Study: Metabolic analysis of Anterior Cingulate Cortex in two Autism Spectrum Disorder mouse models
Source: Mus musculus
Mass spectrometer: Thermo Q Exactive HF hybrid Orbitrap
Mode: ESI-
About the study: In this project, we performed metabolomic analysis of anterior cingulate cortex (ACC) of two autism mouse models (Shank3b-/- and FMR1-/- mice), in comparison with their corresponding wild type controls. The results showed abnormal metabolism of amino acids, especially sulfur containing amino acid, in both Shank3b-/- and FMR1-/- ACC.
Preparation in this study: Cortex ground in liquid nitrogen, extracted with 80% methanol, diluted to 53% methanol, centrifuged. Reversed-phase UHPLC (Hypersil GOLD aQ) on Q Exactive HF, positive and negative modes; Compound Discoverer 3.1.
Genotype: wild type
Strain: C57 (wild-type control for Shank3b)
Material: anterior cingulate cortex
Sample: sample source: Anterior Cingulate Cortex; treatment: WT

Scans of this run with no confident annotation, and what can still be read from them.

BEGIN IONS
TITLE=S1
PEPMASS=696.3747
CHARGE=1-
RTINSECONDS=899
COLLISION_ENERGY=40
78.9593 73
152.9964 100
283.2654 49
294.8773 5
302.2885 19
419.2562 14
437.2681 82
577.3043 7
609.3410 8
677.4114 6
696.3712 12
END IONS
Best ion formula, uncertain: C32H59NO13P-. Another ion of the same compound would help confirm this. Estimated probability 0.51.
Fragment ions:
  m/z 696.3712 C32H59NO13P- precursor
  m/z 609.3410 C29H54O11P- (C3H5NO2 lost)
  m/z 577.3043 C31H45O10-
  m/z 437.2681 C21H42O7P-
  m/z 283.2654 C18H35O2-
  m/z 152.9964 C3H6O5P-
  m/z 78.9593 O3P-

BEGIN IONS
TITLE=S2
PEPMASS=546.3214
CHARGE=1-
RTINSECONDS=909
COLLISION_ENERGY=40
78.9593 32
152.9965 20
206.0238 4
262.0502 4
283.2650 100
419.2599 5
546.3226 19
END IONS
Best ion formula, uncertain: C27H49NO8P-. Likely class: Glycerophospholipids. Estimated probability 0.51.
Fragment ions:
  m/z 546.3226 C27H49NO8P- precursor
  m/z 283.2650 C18H35O2-
  m/z 262.0502 C9H13NO6P-
  m/z 206.0238 C6H9NO5P-
  m/z 152.9965 C3H6O5P-
  m/z 78.9593 O3P-

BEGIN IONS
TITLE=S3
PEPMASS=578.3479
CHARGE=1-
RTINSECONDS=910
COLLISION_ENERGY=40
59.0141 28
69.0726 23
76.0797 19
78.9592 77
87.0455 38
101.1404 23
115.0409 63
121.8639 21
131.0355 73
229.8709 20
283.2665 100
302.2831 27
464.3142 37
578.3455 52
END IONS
Unassigned.

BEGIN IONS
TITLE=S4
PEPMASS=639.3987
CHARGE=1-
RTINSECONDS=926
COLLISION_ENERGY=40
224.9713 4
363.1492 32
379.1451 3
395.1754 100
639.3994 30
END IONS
Not annotated.

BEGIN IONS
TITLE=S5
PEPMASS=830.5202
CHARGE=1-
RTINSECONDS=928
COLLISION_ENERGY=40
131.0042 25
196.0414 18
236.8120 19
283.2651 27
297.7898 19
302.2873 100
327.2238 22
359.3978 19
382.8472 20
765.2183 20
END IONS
Likely the lipid PE 34:1 (C39H76NO8P, [M+CF3COO]-). Another ion of the same compound would help confirm this. Estimated probability 0.83.
Fragment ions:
  m/z 302.2873 C18H37FNO-
  m/z 283.2651 C18H35O2-

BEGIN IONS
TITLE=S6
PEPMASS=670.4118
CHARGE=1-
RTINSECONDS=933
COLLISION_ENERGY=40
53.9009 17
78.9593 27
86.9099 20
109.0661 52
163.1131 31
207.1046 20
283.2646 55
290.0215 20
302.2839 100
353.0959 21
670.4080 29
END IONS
No confident match or formula.

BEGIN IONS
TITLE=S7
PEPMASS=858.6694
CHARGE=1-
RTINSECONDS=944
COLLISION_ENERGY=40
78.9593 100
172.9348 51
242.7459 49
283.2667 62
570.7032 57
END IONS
Best ion formula, uncertain: C48H92NO11-. This scan alone may not settle the call. Much of the strong signal is not assigned to this ion.

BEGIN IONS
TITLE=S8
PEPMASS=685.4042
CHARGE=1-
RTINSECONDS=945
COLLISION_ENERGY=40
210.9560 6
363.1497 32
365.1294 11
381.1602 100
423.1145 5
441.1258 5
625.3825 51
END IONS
Neutral losses: C2H4O2 to 625.3825.

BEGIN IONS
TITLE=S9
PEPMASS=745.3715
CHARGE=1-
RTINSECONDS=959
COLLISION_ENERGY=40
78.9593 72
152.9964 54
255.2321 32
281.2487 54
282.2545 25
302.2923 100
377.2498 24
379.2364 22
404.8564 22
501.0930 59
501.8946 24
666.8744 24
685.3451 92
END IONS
Not annotated.

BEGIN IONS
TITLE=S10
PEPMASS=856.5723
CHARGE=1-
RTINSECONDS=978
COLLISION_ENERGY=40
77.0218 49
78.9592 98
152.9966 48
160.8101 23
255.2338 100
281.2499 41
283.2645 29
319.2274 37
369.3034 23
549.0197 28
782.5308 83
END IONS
Best ion formula, uncertain: C46H83NO11P-. Likely class: Glycerophospholipids. Estimated probability 0.56.
Structure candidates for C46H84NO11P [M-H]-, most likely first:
  CCCCCCCCC=CCCCCCCCC(=O)OCC(COP(=O)(O)OCCNC(=O)CCCC(=O)O)OC(=O)CCCCCCCC=CCCCCCCCC: 0.30
  not listed: 0.70
Fragment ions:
  m/z 283.2645 C18H35O2-
  m/z 281.2499 C18H33O2-
  m/z 255.2338 C16H31O2-
  m/z 152.9966 C3H6O5P-
  m/z 78.9592 O3P-

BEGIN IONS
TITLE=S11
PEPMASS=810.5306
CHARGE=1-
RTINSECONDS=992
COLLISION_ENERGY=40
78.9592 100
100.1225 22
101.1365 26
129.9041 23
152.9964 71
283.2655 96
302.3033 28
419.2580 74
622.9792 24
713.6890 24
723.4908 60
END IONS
Best ion formula, uncertain: C44H77NO10P-. Likely class: Glycerophospholipids. This scan alone may not settle the call. Estimated probability 0.80.
Fragment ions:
  m/z 419.2580 C21H40O6P-
  m/z 283.2655 C18H35O2-
  m/z 152.9964 C3H6O5P-
  m/z 78.9592 O3P-
